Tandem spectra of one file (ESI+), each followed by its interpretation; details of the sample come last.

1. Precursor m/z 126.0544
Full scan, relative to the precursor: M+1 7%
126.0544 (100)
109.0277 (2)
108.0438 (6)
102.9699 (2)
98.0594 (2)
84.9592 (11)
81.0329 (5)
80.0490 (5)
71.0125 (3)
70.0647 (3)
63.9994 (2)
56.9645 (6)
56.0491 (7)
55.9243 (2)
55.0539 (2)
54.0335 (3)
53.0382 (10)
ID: C6H8NO2+; most likely C6H7NO2 as [M+H]+. No structure assigned. (p = 0.77). Eluted at 7.8 min. Energy setting: 35.
Annotated peaks: 53.0382 C4H5+ loss of C2H3NO2 | 54.0335 C3H4N+ loss of C3H4O2 | 55.0539 C4H7+ loss of C2HNO2 | 56.0491 C3H6N+ loss of C3H2O2 | 70.0647 C4H8N+ loss of C2O2 | 71.0125 C3H3O2+ loss of C3H5N | 80.0490 C5H6N+ loss of CH2O2 | 81.0329 C5H5O+ loss of CH3NO | 98.0594 C5H8NO+ loss of CO | 108.0438 C6H6NO+ loss of H2O | 109.0277 C6H5O2+ loss of NH3 | 126.0544 C6H8NO2+ precursor
Candidates for C6H7NO2 [M+H]+, with the chance of each: 0.05 2-methyl-4H-1,4-oxazepin-5-one, CC1=CNC(=O)C=CO1 | 0.04 5-hydroxy-2-methyl-3H-pyridin-4-one, CC1=NC=C(O)C(=O)C1 | 0.03 5-hydroxy-6-methyl-3H-pyridin-4-one, CC1=C(O)C(=O)CC=N1 | 0.88 not listed

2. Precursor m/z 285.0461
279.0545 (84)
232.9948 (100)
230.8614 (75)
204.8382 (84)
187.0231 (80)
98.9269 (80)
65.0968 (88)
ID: Tentative composition C10H13N4O2S2+. This scan alone may not settle the call. Much of the strong signal is not assigned to this ion. Eluted at 7.9 min. Energy setting: 35.

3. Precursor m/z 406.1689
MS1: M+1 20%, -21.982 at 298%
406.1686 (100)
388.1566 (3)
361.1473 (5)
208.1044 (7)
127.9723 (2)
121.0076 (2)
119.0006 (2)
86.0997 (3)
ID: C16H25N5NaO6+; most likely C16H25N5O6 as [M+Na]+. No structure assigned. Another ion of the same compound would help confirm this. (p = 0.76). Eluted at 7.7 min. Energy setting: 35.
Annotated peaks: 208.1044 C8H15N3NaO2+ | 361.1473 C15H22N4NaO5+ loss of CH3NO | 388.1566 C16H23N5NaO5+ loss of H2O | 406.1686 C16H25N5NaO6+ precursor

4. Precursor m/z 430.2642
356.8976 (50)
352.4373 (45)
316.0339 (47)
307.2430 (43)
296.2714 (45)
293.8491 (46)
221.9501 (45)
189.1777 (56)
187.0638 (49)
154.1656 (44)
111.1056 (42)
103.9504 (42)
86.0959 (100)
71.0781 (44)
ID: Tentative composition C19H36N5O6+. This scan alone may not settle the call. Much of the strong signal is not assigned to this ion. Eluted at 7.9 min. Energy setting: 35.

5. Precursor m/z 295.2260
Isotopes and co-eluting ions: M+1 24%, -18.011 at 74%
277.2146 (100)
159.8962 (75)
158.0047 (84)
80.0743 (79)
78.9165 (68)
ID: Tentative composition C18H31O3+. Much of the strong signal is not assigned to this ion. Eluted at 7.8 min. Energy setting: 35.

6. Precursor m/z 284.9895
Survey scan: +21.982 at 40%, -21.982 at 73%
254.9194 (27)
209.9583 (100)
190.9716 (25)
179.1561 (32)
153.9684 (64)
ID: Likely inorganic or metal-containing ion. (p = 0.65). Eluted at 7.8 min. Energy setting: 35.

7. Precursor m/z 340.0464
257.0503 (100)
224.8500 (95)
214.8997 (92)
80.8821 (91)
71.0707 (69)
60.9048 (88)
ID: Likely inorganic or metal-containing ion. (p = 0.65). Eluted at 7.9 min. Energy setting: 35.

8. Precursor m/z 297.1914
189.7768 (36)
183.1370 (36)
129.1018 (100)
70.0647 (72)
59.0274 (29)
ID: Tentative composition C14H25N4O3+. This scan alone may not settle the call. (p = 0.82). Eluted at 7.8 min. Energy setting: 35.
Annotated peaks: 70.0647 C4H8N+ | 129.1018 C6H13N2O+ | 183.1370 C11H19O2+
Candidates, with the chance of each: 0.10 CNC(=O)C1CCCN1C(=O)C1CCCN1C(=O)C(C)N as [M+H]+ | 0.06 Lys-Pro-Ala, CC(NC(=O)C1CCCN1C(=O)C(N)CCCCN)C(=O)O as [M+H-H2O]+ | 0.84 not listed

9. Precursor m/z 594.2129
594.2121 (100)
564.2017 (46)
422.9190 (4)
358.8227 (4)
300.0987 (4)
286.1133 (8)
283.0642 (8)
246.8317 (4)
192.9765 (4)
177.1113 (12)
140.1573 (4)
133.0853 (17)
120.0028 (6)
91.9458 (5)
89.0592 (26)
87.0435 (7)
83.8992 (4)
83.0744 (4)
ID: Mass differences fit CH2O to 564.2017. No confident formula. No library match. The spectrum may be mixed. Eluted at 7.7 min. Energy setting: 35.

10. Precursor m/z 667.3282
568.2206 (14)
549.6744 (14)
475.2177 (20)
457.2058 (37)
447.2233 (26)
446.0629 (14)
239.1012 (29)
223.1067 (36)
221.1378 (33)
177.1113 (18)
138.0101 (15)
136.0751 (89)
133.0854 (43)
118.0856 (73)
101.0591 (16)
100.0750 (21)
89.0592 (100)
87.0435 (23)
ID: No confident formula. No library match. The spectrum may be mixed. Eluted at 7.8 min. Energy setting: 35.

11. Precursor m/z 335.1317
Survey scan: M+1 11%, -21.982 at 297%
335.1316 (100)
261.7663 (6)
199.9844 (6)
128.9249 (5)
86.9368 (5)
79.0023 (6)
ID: Composition C13H20N4NaO5+; not identified further. This scan alone may not settle the call. Eluted at 7.7 min. Energy setting: 35.

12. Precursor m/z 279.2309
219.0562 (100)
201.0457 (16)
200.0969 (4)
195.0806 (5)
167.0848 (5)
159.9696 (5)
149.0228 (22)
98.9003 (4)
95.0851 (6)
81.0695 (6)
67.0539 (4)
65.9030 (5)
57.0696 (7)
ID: Tentative composition C18H31O2+. May be an in-source fragment. Much of the strong signal is not assigned to this ion. The spectrum may be mixed. Eluted at 7.9 min. Energy setting: 35.

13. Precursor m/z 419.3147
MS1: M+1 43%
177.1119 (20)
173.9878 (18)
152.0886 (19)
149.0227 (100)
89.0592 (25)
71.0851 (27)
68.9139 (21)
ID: Tentatively Diisononyl phthalate, CC(C)CCCCCCOC(=O)c1ccccc1C(=O)OCCCCCCC(C)C or a related isomer (C26H42O4, [M+H]+). Class: Benzene and substituted derivatives. (p = 0.69). Eluted at 7.9 min. Energy setting: 35.
Annotated peaks: 71.0851 C5H11+ | 149.0227 C8H5O3+
Candidates for C26H42O4 [M+H]+, with the chance of each: 0.35 Diisononyl phthalate, CC(C)CCCCCCOC(=O)c1ccccc1C(=O)OCCCCCCC(C)C | 0.03 Octyl decyl phthalate, CCCCCCCCCCOC(=O)c1ccccc1C(=O)OCCCCCCCC | 0.03 Dinonyl phthalate, CCCCCCCCCOC(=O)c1ccccc1C(=O)OCCCCCCCCC | 0.59 not listed

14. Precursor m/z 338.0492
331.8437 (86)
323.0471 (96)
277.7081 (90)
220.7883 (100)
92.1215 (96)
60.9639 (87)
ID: Likely inorganic or metal-containing ion. (p = 0.65). Eluted at 7.9 min. Energy setting: 35.

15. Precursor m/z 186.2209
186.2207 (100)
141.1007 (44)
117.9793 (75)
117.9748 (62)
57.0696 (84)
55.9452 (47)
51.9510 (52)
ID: Tentative composition C12H28N+. Much of the strong signal is not assigned to this ion. Eluted at 7.9 min. Energy setting: 35.

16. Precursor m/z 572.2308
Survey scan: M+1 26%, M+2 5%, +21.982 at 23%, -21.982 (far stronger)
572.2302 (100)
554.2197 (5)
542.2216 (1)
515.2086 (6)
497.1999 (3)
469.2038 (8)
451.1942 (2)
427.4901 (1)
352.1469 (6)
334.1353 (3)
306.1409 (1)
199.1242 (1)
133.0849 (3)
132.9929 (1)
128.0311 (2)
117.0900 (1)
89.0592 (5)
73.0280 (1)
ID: C25H35N5NaO9+; most likely C25H35N5O9 as [M+Na]+. No structure assigned. (p = 0.87). Eluted at 7.7 min. Energy setting: 35.
Annotated peaks: 73.0280 C3H5O2+ | 89.0592 C4H9O2+ | 117.0900 C6H13O2+ | 128.0311 C3H7NNaO3+ | 133.0849 C6H13O3+ | 306.1409 C13H21N3NaO4+ | 334.1353 C14H21N3NaO5+ | 352.1469 C14H23N3NaO6+ | 469.2038 C22H30N4NaO6+ | 497.1999 C25H29N4O7+ loss of H6NNaO2 | 515.2086 C23H32N4NaO8+ loss of C2H3NO | 554.2197 C25H33N5NaO8+ loss of H2O | 572.2302 C25H35N5NaO9+ precursor

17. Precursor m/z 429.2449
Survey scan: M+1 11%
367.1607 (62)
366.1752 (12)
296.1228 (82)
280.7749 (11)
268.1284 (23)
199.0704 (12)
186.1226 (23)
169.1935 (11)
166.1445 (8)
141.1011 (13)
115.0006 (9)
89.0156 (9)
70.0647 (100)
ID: No confident formula. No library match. Eluted at 7.7 min. Energy setting: 35.

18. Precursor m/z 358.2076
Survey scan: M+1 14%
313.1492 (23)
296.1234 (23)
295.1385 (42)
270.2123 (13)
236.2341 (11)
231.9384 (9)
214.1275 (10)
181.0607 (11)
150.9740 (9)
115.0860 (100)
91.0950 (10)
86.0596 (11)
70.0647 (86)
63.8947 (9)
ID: Tentative composition C15H28N5O5+. This scan alone may not settle the call. (p = 0.70). Eluted at 7.7 min. Energy setting: 35.
Annotated peaks: 70.0647 C4H8N+ | 86.0596 C4H8NO+ | 115.0860 C5H11N2O+ | 181.0607 C8H9N2O3+ | 295.1385 C13H19N4O4+ loss of C2H9NO | 313.1492 C13H21N4O5+ loss of C2H7N

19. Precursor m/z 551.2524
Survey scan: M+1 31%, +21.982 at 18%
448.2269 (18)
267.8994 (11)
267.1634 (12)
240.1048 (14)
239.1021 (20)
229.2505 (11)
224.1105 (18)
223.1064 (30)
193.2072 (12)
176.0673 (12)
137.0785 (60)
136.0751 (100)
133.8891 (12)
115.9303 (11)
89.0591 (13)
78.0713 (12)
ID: C25H36N5O9+; most likely C25H35N5O9 as [M+H]+. No structure assigned. Class: Polypeptides. The selected precursor is its M+1 isotope peak. (p = 0.85). Eluted at 7.7 min. Energy setting: 35.

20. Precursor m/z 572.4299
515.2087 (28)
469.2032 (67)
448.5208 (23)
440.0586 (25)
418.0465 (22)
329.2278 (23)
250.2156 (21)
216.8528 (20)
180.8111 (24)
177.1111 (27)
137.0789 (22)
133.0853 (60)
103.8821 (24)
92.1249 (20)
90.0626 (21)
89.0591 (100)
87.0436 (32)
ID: No confident formula. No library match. The spectrum may be mixed. Eluted at 7.8 min. Energy setting: 35.

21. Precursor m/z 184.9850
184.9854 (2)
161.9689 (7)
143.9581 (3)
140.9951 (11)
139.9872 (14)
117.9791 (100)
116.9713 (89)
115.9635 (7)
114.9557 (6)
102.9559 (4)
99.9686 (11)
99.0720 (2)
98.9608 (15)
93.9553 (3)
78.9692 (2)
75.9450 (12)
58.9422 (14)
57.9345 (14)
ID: Likely inorganic or metal-containing ion. (p = 0.80). Eluted at 7.9 min. Energy setting: 35.

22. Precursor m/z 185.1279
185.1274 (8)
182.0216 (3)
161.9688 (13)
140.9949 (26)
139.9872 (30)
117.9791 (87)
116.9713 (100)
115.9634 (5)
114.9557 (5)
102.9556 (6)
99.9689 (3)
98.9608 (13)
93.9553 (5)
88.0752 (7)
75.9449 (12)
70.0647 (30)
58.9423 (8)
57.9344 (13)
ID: C9H17N2O2+; most likely C9H16N2O2 as [M+H]+. No structure assigned. Much of the strong signal is not assigned to this ion. The spectrum may be mixed. Eluted at 7.7 min. Energy setting: 35.

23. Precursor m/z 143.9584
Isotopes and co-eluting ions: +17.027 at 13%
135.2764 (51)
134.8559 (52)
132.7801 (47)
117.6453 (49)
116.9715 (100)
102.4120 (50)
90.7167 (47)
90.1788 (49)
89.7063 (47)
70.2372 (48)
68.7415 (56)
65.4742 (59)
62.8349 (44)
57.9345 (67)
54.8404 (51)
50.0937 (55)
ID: Likely inorganic or metal-containing ion. This scan alone may not settle the call. (p = 0.78). Eluted at 7.7 min. Energy setting: 35.

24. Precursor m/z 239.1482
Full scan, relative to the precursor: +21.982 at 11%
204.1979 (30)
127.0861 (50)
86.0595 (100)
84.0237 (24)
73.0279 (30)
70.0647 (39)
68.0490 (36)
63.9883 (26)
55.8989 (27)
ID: No confident formula. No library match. Eluted at 7.9 min. Energy setting: 35.

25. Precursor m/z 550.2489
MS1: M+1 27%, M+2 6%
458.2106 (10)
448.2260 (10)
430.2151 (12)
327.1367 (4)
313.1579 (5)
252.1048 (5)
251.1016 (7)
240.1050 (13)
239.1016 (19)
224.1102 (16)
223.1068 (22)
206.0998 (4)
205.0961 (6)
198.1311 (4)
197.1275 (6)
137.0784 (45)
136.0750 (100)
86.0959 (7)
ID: C25H36N5O9+; most likely C25H35N5O9 as [M+H]+. No structure assigned. Class: Polypeptides. (p = 0.86). Eluted at 7.7 min. Energy setting: 35.
Annotated peaks: 86.0959 C5H12N+ | 136.0750 C8H10NO+ | 197.1275 C10H17N2O2+ | 205.0961 C11H13N2O2+ | 223.1068 C11H15N2O3+ | 239.1016 C11H15N2O4+ | 251.1016 C12H15N2O4+ | 430.2151 C19H32N3O8+ | 458.2106 C20H32N3O9+ loss of C5H4N2

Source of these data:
Sample origin: Homo sapiens
MS platform: Obitrap ID-X Tribrid
Clinical group: deceased body donor
Method: HILIC, positive ESI, metabolomics
Time: 872 days post-mortem
Material: tibial bone
Decomposition stage: Skeletonised
Title: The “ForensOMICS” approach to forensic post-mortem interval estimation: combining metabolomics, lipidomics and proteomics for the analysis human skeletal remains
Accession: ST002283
